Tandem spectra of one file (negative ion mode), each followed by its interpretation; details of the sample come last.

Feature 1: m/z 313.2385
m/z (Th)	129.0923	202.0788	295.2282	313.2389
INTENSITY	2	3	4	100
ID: Ion C18H33O4-, likely [M-H]- of C18H34O4; structure open. Class: Fatty Acyls.
Fragment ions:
  313.2389 C18H33O4- precursor
  295.2282 C18H31O3- loss of H2O
  129.0923 C7H13O2-

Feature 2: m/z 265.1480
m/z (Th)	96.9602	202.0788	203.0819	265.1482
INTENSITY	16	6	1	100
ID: Likely Dodecyl sulfate, CCCCCCCCCCCCOS(=O)(=O)O or a close isomer (C12H26O4S, [M-H]-). Class: Organic sulfuric acids and derivatives.
Candidates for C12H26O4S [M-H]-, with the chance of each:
  0.83 Dodecyl sulfate, CCCCCCCCCCCCOS(=O)(=O)O
  0.17 something else
Fragment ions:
  265.1482 C12H25O4S- precursor
  96.9602 HO4S-

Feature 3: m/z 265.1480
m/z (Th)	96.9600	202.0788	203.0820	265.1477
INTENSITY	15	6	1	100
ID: Likely Dodecyl sulfate, CCCCCCCCCCCCOS(=O)(=O)O or a close isomer (C12H26O4S, [M-H]-). Class: Organic sulfuric acids and derivatives.
Candidates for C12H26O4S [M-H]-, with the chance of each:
  0.83 Dodecyl sulfate, CCCCCCCCCCCCOS(=O)(=O)O
  0.17 something else
Fragment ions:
  265.1477 C12H25O4S- precursor
  96.9600 HO4S-

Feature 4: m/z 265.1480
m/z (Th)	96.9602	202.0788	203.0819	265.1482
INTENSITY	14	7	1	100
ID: Likely Dodecyl sulfate, CCCCCCCCCCCCOS(=O)(=O)O or a close isomer (C12H26O4S, [M-H]-).
Candidates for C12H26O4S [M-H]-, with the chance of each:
  0.83 Dodecyl sulfate, CCCCCCCCCCCCOS(=O)(=O)O
  0.17 something else
Fragment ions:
  265.1482 C12H25O4S- precursor
  96.9602 HO4S-

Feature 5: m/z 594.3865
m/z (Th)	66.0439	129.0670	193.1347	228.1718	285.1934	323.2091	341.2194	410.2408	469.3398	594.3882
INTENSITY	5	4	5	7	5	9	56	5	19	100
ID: Tentatively CCCCCCC(C)C1OC(=O)CNC(=O)C(C)NC(=O)C(CC(C)C)NC(=O)C(C(C)C)NC(=O)CNC(=O)C1C or a related isomer (C30H53N5O7, [M-H]-). Class: Peptidomimetics.
Candidates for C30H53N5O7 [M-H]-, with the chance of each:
  0.30 emericellamide C, CCCCCCCC1OC(=O)C(C)NC(=O)C(C)NC(=O)C(CC(C)C)NC(=O)C(C(C)C)NC(=O)CNC(=O)C1C
  0.07 CCCCCCC(C)C1OC(=O)CNC(=O)C(C)NC(=O)C(CC(C)C)NC(=O)C(C(C)C)NC(=O)CNC(=O)C1C
  0.06 emericellamide D, CCCCCCC(C)C1CC(=O)NCC(=O)NC(C(C)C)C(=O)NC(CC(C)C)C(=O)NC(C)C(=O)NC(C)C(=O)O1
  0.03 CCCCCC(C)C1OC(=O)C(C)NC(=O)C(C)NC(=O)C(CC(C)C)NC(=O)C(C(C)C)NC(=O)CNC(=O)C1C (in silico)
  0.54 something else
Fragment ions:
  594.3882 C30H52N5O7- precursor
  469.3398 C24H45N4O5-
  410.2408 C19H32N5O5-
  341.2194 C16H29N4O4-
  323.2091 C16H27N4O3-
  285.1934 C13H25N4O3-
  228.1718 C11H22N3O2-
  193.1347 C11H17N2O-
  129.0670 C5H9N2O2-

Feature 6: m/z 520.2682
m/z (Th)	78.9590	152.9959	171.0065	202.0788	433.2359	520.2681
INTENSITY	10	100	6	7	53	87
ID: A weak lead: LPS 18:2, C24H44NO9P, [M-H]-.
Fragment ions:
  520.2681 C24H43NO9P- precursor
  433.2359 C21H38O7P- loss of C3H5NO2
  171.0065 C3H8O6P-
  152.9959 C3H6O5P-
  78.9590 O3P-

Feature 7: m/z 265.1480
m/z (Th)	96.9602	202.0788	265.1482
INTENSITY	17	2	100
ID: Likely Dodecyl sulfate, CCCCCCCCCCCCOS(=O)(=O)O or a close isomer (C12H26O4S, [M-H]-). Class: Organic sulfuric acids and derivatives. This scan alone may not settle the call.
Candidates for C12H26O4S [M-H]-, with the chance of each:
  0.78 Dodecyl sulfate, CCCCCCCCCCCCOS(=O)(=O)O
  0.22 something else
Fragment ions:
  265.1482 C12H25O4S- precursor
  96.9602 HO4S-

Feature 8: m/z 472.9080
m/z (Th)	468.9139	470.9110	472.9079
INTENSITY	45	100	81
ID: Likely inorganic or metal-containing ion. This scan alone may not settle the call.

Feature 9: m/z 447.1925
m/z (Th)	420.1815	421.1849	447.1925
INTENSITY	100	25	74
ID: Ion formula probably C26H27N2O5-. This scan alone may not settle the call.
Fragment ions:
  447.1925 C26H27N2O5- precursor
  420.1815 C25H26NO5- loss of HCN

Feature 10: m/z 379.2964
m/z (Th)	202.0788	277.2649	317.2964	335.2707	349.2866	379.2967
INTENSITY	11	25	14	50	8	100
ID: Ion C22H39N2O3-, likely [M-H]- of C22H40N2O3; structure open.
Candidates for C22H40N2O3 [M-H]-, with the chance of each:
  0.15 CCCCCCCCCCCCCCCc1nccn1C(C(=O)O)C(C)O (in silico)
  0.85 something else
Fragment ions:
  379.2967 C22H39N2O3- precursor
  349.2866 C21H37N2O2- loss of CH2O
  335.2707 C20H35N2O2- loss of C2H4O
  317.2964 C21H37N2- loss of CH2O3
  277.2649 C18H33N2-

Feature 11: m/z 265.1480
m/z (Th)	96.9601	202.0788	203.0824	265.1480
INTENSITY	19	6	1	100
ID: Likely Dodecyl sulfate, CCCCCCCCCCCCOS(=O)(=O)O or a close isomer (C12H26O4S, [M-H]-). Class: Organic sulfuric acids and derivatives.
Candidates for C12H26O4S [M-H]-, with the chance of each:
  0.83 Dodecyl sulfate, CCCCCCCCCCCCOS(=O)(=O)O
  0.17 something else
Fragment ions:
  265.1480 C12H25O4S- precursor
  96.9601 HO4S-

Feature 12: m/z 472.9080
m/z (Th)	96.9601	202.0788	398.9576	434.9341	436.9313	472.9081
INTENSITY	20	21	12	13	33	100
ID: Likely inorganic or metal-containing ion.

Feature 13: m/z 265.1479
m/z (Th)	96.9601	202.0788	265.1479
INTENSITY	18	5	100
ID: Likely Dodecyl sulfate, CCCCCCCCCCCCOS(=O)(=O)O or a close isomer (C12H26O4S, [M-H]-). Class: Organic sulfuric acids and derivatives. This scan alone may not settle the call.
Candidates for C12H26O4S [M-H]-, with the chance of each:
  0.78 Dodecyl sulfate, CCCCCCCCCCCCOS(=O)(=O)O
  0.22 something else
Fragment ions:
  265.1479 C12H25O4S- precursor
  96.9601 HO4S-

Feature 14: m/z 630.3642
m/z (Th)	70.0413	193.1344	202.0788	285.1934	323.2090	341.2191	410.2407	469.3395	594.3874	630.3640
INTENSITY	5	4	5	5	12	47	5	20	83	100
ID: Ion formula probably C30H53ClN5O7-.
Candidates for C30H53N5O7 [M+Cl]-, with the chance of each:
  0.09 emericellamide C, CCCCCCCC1OC(=O)C(C)NC(=O)C(C)NC(=O)C(CC(C)C)NC(=O)C(C(C)C)NC(=O)CNC(=O)C1C
  0.04 emericellamide D, CCCCCCC(C)C1CC(=O)NCC(=O)NC(C(C)C)C(=O)NC(CC(C)C)C(=O)NC(C)C(=O)NC(C)C(=O)O1
  0.04 CCCCCCCC1OC(=O)C(CC(C)C)NC(=O)C(C(C)C)NC(=O)C(C)NC(=O)C(C)NC(=O)CNC(=O)C1C
  0.83 something else
Fragment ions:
  630.3640 C30H53ClN5O7- precursor
  594.3874 C30H52N5O7- loss of HCl
  469.3395 C24H45N4O5-
  410.2407 C19H32N5O5-
  341.2191 C16H29N4O4-
  323.2090 C16H27N4O3-
  285.1934 C13H25N4O3-
  193.1344 C11H17N2O-

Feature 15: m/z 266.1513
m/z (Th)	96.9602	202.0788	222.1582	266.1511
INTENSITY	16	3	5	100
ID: Ion C12H25O4S-, likely [M-H]- of C12H26O4S; structure open. The selected precursor is its M+1 isotope peak.

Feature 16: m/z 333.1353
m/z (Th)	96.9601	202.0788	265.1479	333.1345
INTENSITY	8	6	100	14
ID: Likely Dodecyl sulfate, CCCCCCCCCCCCOS(=O)(=O)O or a close isomer (C12H26O4S, [M-H+HCOONa]-). Class: Organic sulfuric acids and derivatives. This ion alone may not settle the call.
Fragment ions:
  333.1345 C13H26NaO6S- precursor
  265.1479 C12H25O4S- loss of CHNaO2
  96.9601 HO4S-

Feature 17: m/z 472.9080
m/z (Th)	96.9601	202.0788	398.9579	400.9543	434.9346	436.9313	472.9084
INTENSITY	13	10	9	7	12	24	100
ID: Likely inorganic or metal-containing ion.

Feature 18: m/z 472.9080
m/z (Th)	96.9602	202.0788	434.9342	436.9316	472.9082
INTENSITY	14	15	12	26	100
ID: Likely inorganic or metal-containing ion.

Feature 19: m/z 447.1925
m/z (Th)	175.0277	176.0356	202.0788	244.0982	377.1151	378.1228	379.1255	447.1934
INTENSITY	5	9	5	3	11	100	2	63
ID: Ion C26H27N2O5-, likely [M-H]- of C26H28N2O5; structure open.
Fragment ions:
  447.1934 C26H27N2O5- precursor
  378.1228 C21H18N2O5-•
  377.1151 C21H17N2O5- loss of C5H10
  176.0356 C9H6NO3-

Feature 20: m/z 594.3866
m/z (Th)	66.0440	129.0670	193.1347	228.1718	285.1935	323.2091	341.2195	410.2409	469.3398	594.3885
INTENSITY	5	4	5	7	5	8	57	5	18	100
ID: Tentatively CCCCCCC(C)C1OC(=O)CNC(=O)C(C)NC(=O)C(CC(C)C)NC(=O)C(C(C)C)NC(=O)CNC(=O)C1C or a related isomer (C30H53N5O7, [M-H]-). Class: Peptidomimetics.
Candidates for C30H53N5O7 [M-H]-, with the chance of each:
  0.30 emericellamide C, CCCCCCCC1OC(=O)C(C)NC(=O)C(C)NC(=O)C(CC(C)C)NC(=O)C(C(C)C)NC(=O)CNC(=O)C1C
  0.07 CCCCCCC(C)C1OC(=O)CNC(=O)C(C)NC(=O)C(CC(C)C)NC(=O)C(C(C)C)NC(=O)CNC(=O)C1C
  0.06 emericellamide D, CCCCCCC(C)C1CC(=O)NCC(=O)NC(C(C)C)C(=O)NC(CC(C)C)C(=O)NC(C)C(=O)NC(C)C(=O)O1
  0.03 CCCCCC(C)C1OC(=O)C(C)NC(=O)C(C)NC(=O)C(CC(C)C)NC(=O)C(C(C)C)NC(=O)CNC(=O)C1C (in silico)
  0.54 something else
Fragment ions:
  594.3885 C30H52N5O7- precursor
  469.3398 C24H45N4O5-
  410.2409 C19H32N5O5-
  341.2195 C16H29N4O4-
  323.2091 C16H27N4O3-
  285.1935 C13H25N4O3-
  228.1718 C11H22N3O2-
  193.1347 C11H17N2O-
  129.0670 C5H9N2O2-

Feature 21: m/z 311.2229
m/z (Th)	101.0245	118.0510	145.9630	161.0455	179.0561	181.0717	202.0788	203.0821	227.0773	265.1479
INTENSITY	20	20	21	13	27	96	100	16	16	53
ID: Composition C18H31O4-; not identified further. This scan alone may not settle the call. Some main peaks are unassigned, so the spectrum may be mixed.

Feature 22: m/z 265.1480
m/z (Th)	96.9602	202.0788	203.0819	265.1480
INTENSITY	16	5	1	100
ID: Likely Dodecyl sulfate, CCCCCCCCCCCCOS(=O)(=O)O or a close isomer (C12H26O4S, [M-H]-). Class: Organic sulfuric acids and derivatives.
Candidates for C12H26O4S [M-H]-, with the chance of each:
  0.83 Dodecyl sulfate, CCCCCCCCCCCCOS(=O)(=O)O
  0.17 something else
Fragment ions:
  265.1480 C12H25O4S- precursor
  96.9602 HO4S-

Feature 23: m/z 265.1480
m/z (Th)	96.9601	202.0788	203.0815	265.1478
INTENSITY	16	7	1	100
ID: Likely Dodecyl sulfate, CCCCCCCCCCCCOS(=O)(=O)O or a close isomer (C12H26O4S, [M-H]-).
Candidates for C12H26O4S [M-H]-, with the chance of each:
  0.83 Dodecyl sulfate, CCCCCCCCCCCCOS(=O)(=O)O
  0.17 something else
Fragment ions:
  265.1478 C12H25O4S- precursor
  96.9601 HO4S-

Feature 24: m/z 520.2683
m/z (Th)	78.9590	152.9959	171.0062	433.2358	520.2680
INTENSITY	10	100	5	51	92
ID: A weak lead: LPS 18:2, C24H44NO9P, [M-H]-.
Fragment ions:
  520.2680 C24H43NO9P- precursor
  433.2358 C21H38O7P- loss of C3H5NO2
  171.0062 C3H8O6P-
  152.9959 C3H6O5P-
  78.9590 O3P-

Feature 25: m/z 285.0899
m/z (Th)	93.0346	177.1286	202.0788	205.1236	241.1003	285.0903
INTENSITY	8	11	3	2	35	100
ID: Ion C14H18ClO4-, likely [M-H]- of C14H19ClO4; structure open.
Candidates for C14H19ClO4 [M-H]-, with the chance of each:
  0.06 CCCCCCCc1cc(O)c(Cl)c(O)c1C(=O)O (in silico)
  0.05 CCCCCCCc1c(Cl)c(O)cc(O)c1C(=O)O (in silico)
  0.89 something else
Fragment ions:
  285.0903 C14H18ClO4- precursor
  241.1003 C13H18ClO2- loss of CO2
  205.1236 C13H17O2- loss of CHClO2
  177.1286 C12H17O-
  93.0346 C6H5O-

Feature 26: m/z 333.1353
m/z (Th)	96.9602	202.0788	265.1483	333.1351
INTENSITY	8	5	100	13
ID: Likely Dodecyl sulfate, CCCCCCCCCCCCOS(=O)(=O)O or a close isomer (C12H26O4S, [M-H+HCOONa]-). Class: Organic sulfuric acids and derivatives. This ion alone may not settle the call.
Fragment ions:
  333.1351 C13H26NaO6S- precursor
  265.1483 C12H25O4S- loss of CHNaO2
  96.9602 HO4S-

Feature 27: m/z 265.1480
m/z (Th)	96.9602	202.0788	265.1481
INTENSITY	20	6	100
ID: Likely Dodecyl sulfate, CCCCCCCCCCCCOS(=O)(=O)O or a close isomer (C12H26O4S, [M-H]-). This scan alone may not settle the call.
Candidates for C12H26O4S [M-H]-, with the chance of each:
  0.78 Dodecyl sulfate, CCCCCCCCCCCCOS(=O)(=O)O
  0.22 something else
Fragment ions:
  265.1481 C12H25O4S- precursor
  96.9602 HO4S-

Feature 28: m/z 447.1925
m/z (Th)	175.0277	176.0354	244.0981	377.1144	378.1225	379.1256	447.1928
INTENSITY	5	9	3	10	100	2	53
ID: Ion C26H27N2O5-, likely [M-H]- of C26H28N2O5; structure open.
Fragment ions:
  447.1928 C26H27N2O5- precursor
  378.1225 C21H18N2O5-•
  377.1144 C21H17N2O5- loss of C5H10
  176.0354 C9H6NO3-

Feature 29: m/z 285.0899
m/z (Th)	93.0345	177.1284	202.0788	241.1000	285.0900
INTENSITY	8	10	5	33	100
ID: Ion C14H18ClO4-, likely [M-H]- of C14H19ClO4; structure open.
Candidates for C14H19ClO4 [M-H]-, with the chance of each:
  0.06 CCCCCCCc1cc(O)c(Cl)c(O)c1C(=O)O (in silico)
  0.05 CCCCCCCc1c(Cl)c(O)cc(O)c1C(=O)O (in silico)
  0.89 something else
Fragment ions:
  285.0900 C14H18ClO4- precursor
  241.1000 C13H18ClO2- loss of CO2
  177.1284 C12H17O-
  93.0345 C6H5O-

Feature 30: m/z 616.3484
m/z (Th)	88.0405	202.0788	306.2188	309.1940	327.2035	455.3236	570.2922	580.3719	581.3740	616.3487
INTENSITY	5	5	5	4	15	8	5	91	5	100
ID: Ion formula probably C29H51ClN5O7-.
Fragment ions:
  616.3487 C29H51ClN5O7- precursor
  580.3719 C29H50N5O7- loss of HCl
  455.3236 C23H43N4O5-
  327.2035 C15H27N4O4-
  306.2188 C17H28N3O2-
  88.0405 C3H6NO2-
